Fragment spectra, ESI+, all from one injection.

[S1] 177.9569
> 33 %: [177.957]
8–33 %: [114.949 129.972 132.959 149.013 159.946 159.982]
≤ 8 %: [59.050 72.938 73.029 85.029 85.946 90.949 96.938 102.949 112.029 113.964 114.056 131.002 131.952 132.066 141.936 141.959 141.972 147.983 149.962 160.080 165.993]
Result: Likely inorganic or metal-containing ion. Confidence 0.80. It comes off at 0.3 min.

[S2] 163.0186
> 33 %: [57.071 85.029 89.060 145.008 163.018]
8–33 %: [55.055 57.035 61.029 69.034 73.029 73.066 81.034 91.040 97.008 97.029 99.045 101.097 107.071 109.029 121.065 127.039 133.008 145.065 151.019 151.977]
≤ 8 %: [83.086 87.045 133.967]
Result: Precursor loses H2O to 145.008, CH2O to 133.008. By mass alone: 87.045 C4H7O2+, 85.029 C4H5O2+, 73.029 C3H5O2+, 69.034 C4H5O+, 61.029 C2H5O2+. No formula scored well. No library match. It comes off at 0.3 min.

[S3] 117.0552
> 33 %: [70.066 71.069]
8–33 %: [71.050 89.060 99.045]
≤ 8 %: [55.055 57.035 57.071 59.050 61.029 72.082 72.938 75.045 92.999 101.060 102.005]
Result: Precursor loses H2O to 99.045, CO to 89.060, CH2O2 to 71.050. By mass alone: 101.060 C5H9O2+, 99.045 C5H7O2+, 89.060 C4H9O2+, 75.045 C3H7O2+, 71.050 C4H7O+, 59.050 C3H7O+. No formula scored well. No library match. It comes off at 0.3 min.

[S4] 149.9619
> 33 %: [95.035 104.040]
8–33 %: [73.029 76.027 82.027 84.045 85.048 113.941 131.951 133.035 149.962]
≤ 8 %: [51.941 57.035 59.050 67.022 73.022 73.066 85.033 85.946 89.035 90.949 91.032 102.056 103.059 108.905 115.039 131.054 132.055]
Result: Precursor loses H2O to 131.951, 2 H2O to 113.941. No formula scored well. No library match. It comes off at 0.3 min.

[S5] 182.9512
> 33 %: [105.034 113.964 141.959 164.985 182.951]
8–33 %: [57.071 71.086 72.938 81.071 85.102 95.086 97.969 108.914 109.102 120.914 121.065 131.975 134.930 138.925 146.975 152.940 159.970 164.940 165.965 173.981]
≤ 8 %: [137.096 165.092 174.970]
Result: Reads as iron adduct ion (FeC3H8O3Cl+). Confidence 0.96. It comes off at 0.3 min.

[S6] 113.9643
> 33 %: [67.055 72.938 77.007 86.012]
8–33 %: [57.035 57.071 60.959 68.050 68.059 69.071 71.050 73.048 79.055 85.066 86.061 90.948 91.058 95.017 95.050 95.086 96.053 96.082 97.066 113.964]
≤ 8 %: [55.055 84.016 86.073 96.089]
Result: Reads as iron adduct ion (FeC2H4NO+). This scan alone may not settle the call. Confidence 0.95. It comes off at 0.3 min.

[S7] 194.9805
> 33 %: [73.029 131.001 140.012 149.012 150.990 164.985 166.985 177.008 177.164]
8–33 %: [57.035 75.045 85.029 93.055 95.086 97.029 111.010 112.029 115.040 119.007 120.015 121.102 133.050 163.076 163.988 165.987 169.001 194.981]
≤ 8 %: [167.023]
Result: Precursor loses CO to 166.985, CO2 to 150.990. No formula scored well. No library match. It comes off at 0.3 min.

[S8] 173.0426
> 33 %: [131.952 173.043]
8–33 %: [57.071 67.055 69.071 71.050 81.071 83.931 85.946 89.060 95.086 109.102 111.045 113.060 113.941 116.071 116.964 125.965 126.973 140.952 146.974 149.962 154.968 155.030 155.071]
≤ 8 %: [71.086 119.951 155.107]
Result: By mass alone: 89.060 C4H9O2+, 71.050 C4H7O+. No formula scored well. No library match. It comes off at 0.3 min.

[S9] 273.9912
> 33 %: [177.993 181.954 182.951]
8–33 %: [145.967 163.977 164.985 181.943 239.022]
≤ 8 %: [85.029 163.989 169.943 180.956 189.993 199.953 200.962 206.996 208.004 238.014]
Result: Likely inorganic or metal-containing ion. Confidence 0.80. It comes off at 0.3 min.

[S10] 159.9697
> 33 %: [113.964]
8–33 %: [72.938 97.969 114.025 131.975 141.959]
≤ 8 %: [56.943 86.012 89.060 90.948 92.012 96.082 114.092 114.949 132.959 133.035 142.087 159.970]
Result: Likely inorganic or metal-containing ion. Confidence 0.80. It comes off at 0.3 min.

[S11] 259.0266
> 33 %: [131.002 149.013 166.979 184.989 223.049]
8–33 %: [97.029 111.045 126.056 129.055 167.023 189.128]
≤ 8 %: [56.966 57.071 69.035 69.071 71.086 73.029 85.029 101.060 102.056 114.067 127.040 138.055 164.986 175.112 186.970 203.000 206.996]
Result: Likely metal adduct ion. Confidence 0.57. It comes off at 0.3 min.

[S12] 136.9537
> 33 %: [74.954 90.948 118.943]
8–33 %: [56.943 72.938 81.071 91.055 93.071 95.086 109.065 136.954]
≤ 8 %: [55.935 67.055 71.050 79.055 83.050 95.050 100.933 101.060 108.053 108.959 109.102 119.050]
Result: Likely inorganic or metal-containing ion. Confidence 0.80. It comes off at 0.3 min.

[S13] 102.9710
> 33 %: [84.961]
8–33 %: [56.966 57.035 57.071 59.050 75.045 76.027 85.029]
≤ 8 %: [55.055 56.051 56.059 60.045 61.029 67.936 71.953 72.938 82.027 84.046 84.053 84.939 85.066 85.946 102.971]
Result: Precursor loses H2O to 84.961, CH2O2 to 56.966. No formula scored well. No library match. It comes off at 0.3 min.

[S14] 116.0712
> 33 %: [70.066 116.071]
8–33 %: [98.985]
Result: Ion C5H10NO2+, likely [M+H]+ of C5H9NO2; structure open. Confidence 0.78. It comes off at 0.4 min.
Assigned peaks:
- 70.066: C4H8N+
- 116.071: C5H10NO2+ (precursor)
Candidates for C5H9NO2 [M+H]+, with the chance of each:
- Proline, O=C(O)C1CCCN1: 0.18
- Allylglycine, C=CCC(N)C(=O)O: 0.03
- something else: 0.79

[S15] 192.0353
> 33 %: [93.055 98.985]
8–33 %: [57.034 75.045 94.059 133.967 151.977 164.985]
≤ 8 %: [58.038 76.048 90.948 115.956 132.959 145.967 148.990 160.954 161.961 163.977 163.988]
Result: Likely inorganic or metal-containing ion. Confidence 0.80. It comes off at 0.4 min.

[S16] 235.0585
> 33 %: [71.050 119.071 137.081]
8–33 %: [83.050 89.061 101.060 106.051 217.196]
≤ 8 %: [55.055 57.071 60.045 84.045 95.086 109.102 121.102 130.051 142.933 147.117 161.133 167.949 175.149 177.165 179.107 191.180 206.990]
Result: Precursor loses H3PO4 to 137.081. By mass alone: 106.051 C3H8NO3+, 101.060 C5H9O2+, 89.061 C4H9O2+, 83.050 C5H7O+, 71.050 C4H7O+. Formula candidates: C7H16KO6+ (score 0.13, explains 59%). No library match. It comes off at 0.4 min.

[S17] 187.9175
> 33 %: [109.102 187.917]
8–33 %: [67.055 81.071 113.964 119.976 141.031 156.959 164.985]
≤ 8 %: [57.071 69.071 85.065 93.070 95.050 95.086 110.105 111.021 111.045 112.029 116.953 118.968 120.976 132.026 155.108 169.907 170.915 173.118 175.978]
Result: Precursor loses H2O to 169.907. No formula scored well. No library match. It comes off at 0.4 min.

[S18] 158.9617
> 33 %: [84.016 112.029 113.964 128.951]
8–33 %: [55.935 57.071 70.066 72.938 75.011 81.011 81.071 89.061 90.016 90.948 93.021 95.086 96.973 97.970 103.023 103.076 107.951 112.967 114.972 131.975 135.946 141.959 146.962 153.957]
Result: Reads as iron adduct ion (FeC3H5NO3+). Confidence 0.95. It comes off at 0.4 min.

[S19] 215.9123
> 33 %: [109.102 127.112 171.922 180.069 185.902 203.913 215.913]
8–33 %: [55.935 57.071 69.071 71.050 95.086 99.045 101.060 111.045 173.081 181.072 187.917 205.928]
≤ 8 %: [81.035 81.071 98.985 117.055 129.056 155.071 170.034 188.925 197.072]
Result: Reads as iron adduct ion (FeC2H5O6Cl+). Confidence 0.84. It comes off at 0.4 min.

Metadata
Source given for the study: C57BL/6
Acquired on: Q-Exactive
Study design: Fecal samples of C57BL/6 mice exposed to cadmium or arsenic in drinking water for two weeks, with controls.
Method: nanoLC Q-Exactive positive DDA
Study: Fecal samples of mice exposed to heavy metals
